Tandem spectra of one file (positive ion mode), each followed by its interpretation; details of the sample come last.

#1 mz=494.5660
242.2835	2	C16H36N+
243.2886	1
494.5665	100	C34H72N+ precursor
Interpretation: The ion is C34H72N+. A better scan would help confirm this. RT 12.8 min.

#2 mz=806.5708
86.0991	4
146.9816	100
164.9908	9
184.0727	85	C5H15NO4P+
263.2395	3
265.2505	5
465.2273	3
467.2550	7	C25H40O6P+
504.3519	4
601.5156	34
602.5270	12
603.5339	4	C39H71O4+
623.5005	59
624.5028	26
625.5038	10
626.5133	3
747.4163	5
747.4918	51	C43H72O8P+ (C3H9N lost)
748.4965	32
749.4969	7
806.5696	96	C46H81NO8P+ precursor
Interpretation: The ion is C46H81NO8P+. RT 9.1 min.

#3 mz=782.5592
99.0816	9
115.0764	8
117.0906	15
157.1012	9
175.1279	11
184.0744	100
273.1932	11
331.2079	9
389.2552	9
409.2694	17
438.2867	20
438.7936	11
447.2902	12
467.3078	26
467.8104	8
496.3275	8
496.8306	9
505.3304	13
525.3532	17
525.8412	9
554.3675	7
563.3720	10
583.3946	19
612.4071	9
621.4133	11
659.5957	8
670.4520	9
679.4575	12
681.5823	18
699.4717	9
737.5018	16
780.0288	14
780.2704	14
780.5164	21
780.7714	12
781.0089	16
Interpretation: Tentative composition C44H79NO8P+. The selected precursor is its M+2 isotope peak. RT 11.2 min.

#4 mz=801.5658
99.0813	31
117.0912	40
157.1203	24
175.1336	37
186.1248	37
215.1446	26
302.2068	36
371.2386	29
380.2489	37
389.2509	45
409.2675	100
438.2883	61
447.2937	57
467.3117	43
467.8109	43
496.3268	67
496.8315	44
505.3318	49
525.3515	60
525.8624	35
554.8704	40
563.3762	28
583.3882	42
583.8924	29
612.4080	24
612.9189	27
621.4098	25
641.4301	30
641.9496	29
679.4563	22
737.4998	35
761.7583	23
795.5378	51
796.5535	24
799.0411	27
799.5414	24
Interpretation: Small ions: 117.0912 C6H13O2+, 99.0813 C6H11O+. RT 11.6 min.

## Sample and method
Acquired on: maXis
Method: no injection blank
Run type: blank
Project: GFOP - Food - Plate15 grain
